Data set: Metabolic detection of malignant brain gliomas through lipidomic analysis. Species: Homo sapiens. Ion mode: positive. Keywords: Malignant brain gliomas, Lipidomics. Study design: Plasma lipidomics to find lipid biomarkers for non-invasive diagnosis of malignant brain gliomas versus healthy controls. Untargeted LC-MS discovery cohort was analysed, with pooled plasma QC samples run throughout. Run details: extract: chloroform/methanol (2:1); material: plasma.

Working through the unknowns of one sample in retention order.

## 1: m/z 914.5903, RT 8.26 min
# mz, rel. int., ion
86.0971, 18, C5H12N+
124.9999, 9, C2H6O4P+
184.0735, 100, 
185.0773, 4, 
856.5366, 21, 
857.5389, 5, 
A weak lead: PC 44:10;O2, C52H84NO10P, [M+H]+. Estimated probability 0.67.

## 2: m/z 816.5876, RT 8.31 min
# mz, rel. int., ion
57.0344, 5, C3H5O+
57.0707, 12, C4H9+
59.0613, 13, 
67.0550, 9, C5H7+
69.0707, 28, C5H9+
71.0737, 7, 
71.0863, 11, C5H11+
79.0550, 6, C6H7+
81.0706, 11, C6H9+
83.0863, 23, C6H11+
85.1018, 10, C6H13+
86.0971, 63, C5H12N+
91.0550, 6, C7H7+
93.0709, 8, C7H9+
95.0862, 11, C7H11+
97.1017, 20, C7H13+
105.0706, 5, C8H9+
111.1175, 7, C8H15+
119.0862, 5, C9H11+
125.0001, 11, 
146.9820, 56, C2H5NaO4P+
184.0736, 100, 
361.2740, 22, 
387.2907, 6, 
633.5234, 15, 
757.5150, 26, C43H75NaO7P+ (loss of C3H9N)
758.5735, 14, 
816.5876, 74, precursor
Ion formula probably C46H84NNaO7P+. Likely class: Glycerophospholipids. Estimated probability 0.57.

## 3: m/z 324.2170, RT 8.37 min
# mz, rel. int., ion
57.0708, 4, C4H9+
149.0235, 100, C8H5O3+
150.0274, 2, 
205.0860, 15, 
[M+NH4]+ of C18H26O4; a weak lead is 2-O-(3-methylbutyl) 1-O-pentyl benzene-1,2-dicarboxylate, CCCCCOC(=O)c1ccccc1C(=O)OCCC(C)C or something close to it. Likely class: Benzene and substituted derivatives. Estimated probability 0.51.

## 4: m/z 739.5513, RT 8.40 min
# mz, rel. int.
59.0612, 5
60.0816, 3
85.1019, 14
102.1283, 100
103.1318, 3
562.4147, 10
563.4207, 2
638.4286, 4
By mass alone: 102.1283 C6H16N+, 85.1019 C6H13+, 59.0612 C2H7N2+.

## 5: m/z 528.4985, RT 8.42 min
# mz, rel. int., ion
55.0550, 9, C4H7+
57.0708, 74, C4H9+
59.0613, 67, 
67.0550, 3, 
69.0706, 6, C5H9+
71.0863, 100, C5H11+
74.0972, 3, 
83.0499, 7, C5H7O+
83.0861, 2, 
85.1019, 70, C6H13+
88.1128, 11, 
95.0861, 6, C7H11+
97.1016, 2, 
99.1174, 8, C7H15+
101.0603, 40, C5H9O2+
109.1016, 7, C8H13+
111.0445, 44, C6H7O2+
113.1330, 7, C8H17+
129.0550, 44, C6H9O3+
147.0652, 35, C6H11O4+
147.1179, 6, C11H15+
311.2579, 47, 
312.2611, 9, 
329.2682, 21, C19H37O4+
369.3515, 22, 
387.2917, 12, 
511.4747, 23, C32H63O4+ (loss of NH3)
512.4769, 6, 
C32H66NO4+; most likely C32H62O4 as [M+NH4]+. No structure assigned. Likely class: Fatty Acyls. Estimated probability 0.88.
Candidates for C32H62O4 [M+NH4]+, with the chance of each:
  bis(11-methyldodecyl) hexanedioate, CC(C)CCCCCCCCCCOC(=O)CCCCC(=O)OCCCCCCCCCCC(C)C, p=0.16
  ditridecyl hexanedioate, CCCCCCCCCCCCCOC(=O)CCCCC(=O)OCCCCCCCCCCCCC, p=0.12
  something else, p=0.72

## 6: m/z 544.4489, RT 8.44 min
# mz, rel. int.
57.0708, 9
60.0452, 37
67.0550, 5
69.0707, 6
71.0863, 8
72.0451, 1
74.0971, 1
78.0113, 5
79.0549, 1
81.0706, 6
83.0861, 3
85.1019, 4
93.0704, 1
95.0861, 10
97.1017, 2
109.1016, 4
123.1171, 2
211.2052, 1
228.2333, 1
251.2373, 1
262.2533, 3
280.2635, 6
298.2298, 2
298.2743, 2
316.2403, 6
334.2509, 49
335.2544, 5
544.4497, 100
Formula candidates: C31H63NO4P+ 0.79. If right, neutral C31H62NO4P, [M+H]+. Under C31H63NO4P+: peaks explained: 334.2509 C17H37NO3P+, 280.2635 C18H34NO+, 262.2533 C18H32N+, 109.1016 C8H13+, 97.1017 C7H13+, 95.0861 C7H11+, 85.1019 C6H13+, 83.0861 C6H11+, 81.0706 C6H9+, 71.0863 C5H11+, 69.0707 C5H9+, 67.0550 C5H7+, 60.0452 C2H6NO+, 57.0708 C4H9+.

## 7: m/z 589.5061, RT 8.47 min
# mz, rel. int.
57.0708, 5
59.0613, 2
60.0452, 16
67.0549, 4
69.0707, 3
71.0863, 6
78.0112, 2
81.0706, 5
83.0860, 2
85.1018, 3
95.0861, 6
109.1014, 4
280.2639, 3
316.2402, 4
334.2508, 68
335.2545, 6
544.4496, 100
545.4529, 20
Losses from the precursor: C2H7N to 544.4496. By mass alone: 95.0861 C7H11+, 81.0706 C6H9+, 71.0863 C5H11+, 60.0452 C2H6NO+.

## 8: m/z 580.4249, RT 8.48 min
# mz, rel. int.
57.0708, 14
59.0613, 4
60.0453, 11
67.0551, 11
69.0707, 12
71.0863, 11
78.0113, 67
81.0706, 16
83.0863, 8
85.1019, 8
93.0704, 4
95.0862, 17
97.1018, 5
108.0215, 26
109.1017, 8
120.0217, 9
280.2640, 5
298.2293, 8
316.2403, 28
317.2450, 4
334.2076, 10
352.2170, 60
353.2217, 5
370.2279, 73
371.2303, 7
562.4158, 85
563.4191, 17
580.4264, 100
Losses from the precursor: H2O to 562.4158. By mass alone: 109.1017 C8H13+, 97.1018 C7H13+, 95.0862 C7H11+, 85.1019 C6H13+, 83.0863 C6H11+, 81.0706 C6H9+, 71.0863 C5H11+, 69.0707 C5H9+, 67.0551 C5H7+, 60.0453 C2H6NO+, 59.0613 C2H7N2+, 57.0708 C4H9+. Formula candidates: C30H64NO5P2+ 0.23.

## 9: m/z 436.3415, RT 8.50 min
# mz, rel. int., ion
57.0708, 8, C4H9+
71.0863, 18, C5H11+
74.0971, 3, 
113.1330, 3, 
149.0235, 100, C8H5O3+
150.0272, 3, 
167.0339, 16, C8H7O4+
279.1591, 4, C16H23O4+
367.1946, 3, 
391.2839, 2, 
C26H46NO4+; most likely C26H42O4 as [M+NH4]+. No structure assigned. Likely class: Benzene and substituted derivatives. Estimated probability 0.93.
Candidates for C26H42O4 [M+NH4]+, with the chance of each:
  Dinonyl phthalate, CCCCCCCCCOC(=O)c1ccccc1C(=O)OCCCCCCCCC, p=0.11
  Octyl decyl phthalate, CCCCCCCCCCOC(=O)c1ccccc1C(=O)OCCCCCCCC, p=0.05
  1-O-heptyl 2-O-undecyl benzene-1,2-dicarboxylate, CCCCCCCCCCCOC(=O)c1ccccc1C(=O)OCCCCCCC, p=0.04
  bis(2-ethylheptyl) benzene-1,2-dicarboxylate, CCCCCC(CC)COC(=O)c1ccccc1C(=O)OCC(CC)CCCCC, p=0.03
  something else, p=0.77

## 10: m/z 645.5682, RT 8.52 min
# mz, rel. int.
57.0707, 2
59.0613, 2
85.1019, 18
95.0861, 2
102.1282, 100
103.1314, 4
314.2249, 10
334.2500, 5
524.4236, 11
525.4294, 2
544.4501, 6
By mass alone: 102.1282 C6H16N+, 85.1019 C6H13+.

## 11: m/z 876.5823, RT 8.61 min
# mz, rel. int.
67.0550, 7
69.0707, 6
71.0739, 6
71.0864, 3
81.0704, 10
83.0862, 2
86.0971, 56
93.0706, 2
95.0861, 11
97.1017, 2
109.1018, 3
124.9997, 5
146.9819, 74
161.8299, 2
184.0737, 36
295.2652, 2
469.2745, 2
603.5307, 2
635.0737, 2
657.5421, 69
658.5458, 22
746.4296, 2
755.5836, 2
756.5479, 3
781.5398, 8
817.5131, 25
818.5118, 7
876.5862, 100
Losses from the precursor: C3H9N to 817.5131. By mass alone: 95.0861 C7H11+, 86.0971 C5H12N+, 81.0704 C6H9+, 69.0707 C5H9+, 67.0550 C5H7+.

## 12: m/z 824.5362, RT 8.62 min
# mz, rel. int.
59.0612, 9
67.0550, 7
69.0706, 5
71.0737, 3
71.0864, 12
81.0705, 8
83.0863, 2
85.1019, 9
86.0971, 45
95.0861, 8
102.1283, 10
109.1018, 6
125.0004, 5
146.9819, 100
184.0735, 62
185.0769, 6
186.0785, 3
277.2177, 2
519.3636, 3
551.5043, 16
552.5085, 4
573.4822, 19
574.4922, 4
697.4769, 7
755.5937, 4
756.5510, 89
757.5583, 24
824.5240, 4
By mass alone: 109.1018 C8H13+, 102.1283 C6H16N+, 95.0861 C7H11+, 86.0971 C5H12N+, 85.1019 C6H13+, 81.0705 C6H9+, 71.0864 C5H11+, 67.0550 C5H7+, 59.0612 C2H7N2+.

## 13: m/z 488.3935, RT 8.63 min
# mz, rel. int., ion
57.0707, 52, C4H9+
67.0550, 5, C5H7+
74.0970, 12, 
109.1017, 9, C8H13+
127.1118, 41, C8H15O+
327.2529, 100, C19H35O4+
328.2561, 14, 
Ion formula probably C27H54NO6+.

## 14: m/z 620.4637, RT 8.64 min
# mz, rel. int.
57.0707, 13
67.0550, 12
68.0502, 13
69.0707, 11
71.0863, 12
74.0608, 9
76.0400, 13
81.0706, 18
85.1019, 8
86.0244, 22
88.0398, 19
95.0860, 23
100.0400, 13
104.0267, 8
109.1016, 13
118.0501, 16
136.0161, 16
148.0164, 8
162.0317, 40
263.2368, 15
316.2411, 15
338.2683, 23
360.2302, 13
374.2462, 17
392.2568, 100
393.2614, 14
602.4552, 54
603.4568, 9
Losses from the precursor: H2O to 602.4552. Formula candidates: C33H67NO7P+ 0.89. If right, neutral C33H66NO7P, [M+H]+. Under C33H67NO7P+: peaks explained: 602.4552 C33H65NO6P+, 392.2568 C19H39NO5P+, 374.2462 C19H37NO4P+, 360.2302 C18H35NO4P+, 338.2683 C20H36NO3+, 263.2368 C18H31O+, 162.0317 C5H9NO3P+, 148.0164 C4H7NO3P+, 136.0161 C3H7NO3P+, 118.0501 C4H8NO3+, 109.1016 C8H13+, 100.0400 C4H6NO2+, 95.0860 C7H11+, 88.0398 C3H6NO2+, 86.0244 C3H4NO2+, 85.1019 C6H13+, 81.0706 C6H9+, 76.0400 C2H6NO2+, 74.0608 C3H8NO+, 71.0863 C5H11+, 69.0707 C5H9+, 68.0502 C4H6N+, 67.0550 C5H7+, 57.0707 C4H9+.

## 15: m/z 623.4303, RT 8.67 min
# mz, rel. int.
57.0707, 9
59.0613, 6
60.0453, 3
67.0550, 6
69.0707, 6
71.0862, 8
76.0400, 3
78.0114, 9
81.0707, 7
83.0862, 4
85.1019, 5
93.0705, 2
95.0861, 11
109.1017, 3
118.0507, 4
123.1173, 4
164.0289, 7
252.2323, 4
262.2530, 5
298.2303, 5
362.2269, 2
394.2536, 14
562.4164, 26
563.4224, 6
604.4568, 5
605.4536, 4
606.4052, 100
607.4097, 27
Losses from the precursor: NH3 to 606.4052. By mass alone: 95.0861 C7H11+, 81.0707 C6H9+, 71.0862 C5H11+, 69.0707 C5H9+, 67.0550 C5H7+, 59.0613 C2H7N2+, 57.0707 C4H9+.

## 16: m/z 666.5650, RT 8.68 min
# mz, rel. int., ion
55.0552, 18, C4H7+
59.0612, 53, 
67.0550, 53, C5H7+
69.0706, 37, C5H9+
79.0550, 28, C6H7+
81.0706, 62, C6H9+
83.0862, 29, C6H11+
93.0705, 47, C7H9+
95.0861, 70, C7H11+
97.1021, 18, C7H13+
107.0861, 25, C8H11+
109.1018, 30, C8H13+
119.0860, 22, C9H11+
121.1014, 33, C9H13+
131.0862, 16, C10H11+
135.1170, 31, C10H15+
149.1326, 30, C11H17+
161.1329, 16, C12H17+
163.1487, 17, C12H19+
243.2100, 33, 
261.2218, 58, C18H29O+
335.2582, 51, C21H35O3+
339.2896, 100, C21H39O3+
392.2585, 15, 
599.5035, 76, C39H67O4+ (loss of CH9NO2)
600.5076, 15, 
617.5144, 77, C39H69O5+ (loss of CH7NO)
618.5148, 17, 
Ion formula probably C40H76NO6+.

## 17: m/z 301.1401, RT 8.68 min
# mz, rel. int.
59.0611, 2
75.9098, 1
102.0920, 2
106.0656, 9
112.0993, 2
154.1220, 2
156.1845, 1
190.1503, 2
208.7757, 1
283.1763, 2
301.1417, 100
Ion formula probably C16H22NaO4+. Possibly formed in the source.

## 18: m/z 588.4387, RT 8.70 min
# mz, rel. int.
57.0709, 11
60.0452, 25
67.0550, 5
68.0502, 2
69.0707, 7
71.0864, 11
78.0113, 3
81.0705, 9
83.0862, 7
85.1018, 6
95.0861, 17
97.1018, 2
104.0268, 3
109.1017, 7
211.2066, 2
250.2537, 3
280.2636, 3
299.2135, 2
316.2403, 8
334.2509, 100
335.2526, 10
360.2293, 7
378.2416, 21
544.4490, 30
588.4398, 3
Losses from the precursor: CO2 to 544.4490. Formula candidates: C32H63NO6P+ 0.60. Under C32H63NO6P+: fragment formulas: 544.4490 C31H63NO4P+, 378.2416 C18H37NO5P+, 360.2293 C18H35NO4P+, 334.2509 C17H37NO3P+, 109.1017 C8H13+, 95.0861 C7H11+, 85.1018 C6H13+, 83.0862 C6H11+, 81.0705 C6H9+, 71.0864 C5H11+, 69.0707 C5H9+, 67.0550 C5H7+, 60.0452 C2H6NO+, 57.0709 C4H9+.

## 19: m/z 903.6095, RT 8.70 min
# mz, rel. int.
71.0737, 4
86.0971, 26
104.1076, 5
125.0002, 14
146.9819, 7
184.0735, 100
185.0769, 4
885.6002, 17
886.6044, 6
Losses from the precursor: H2O to 885.6002. By mass alone: 86.0971 C5H12N+.
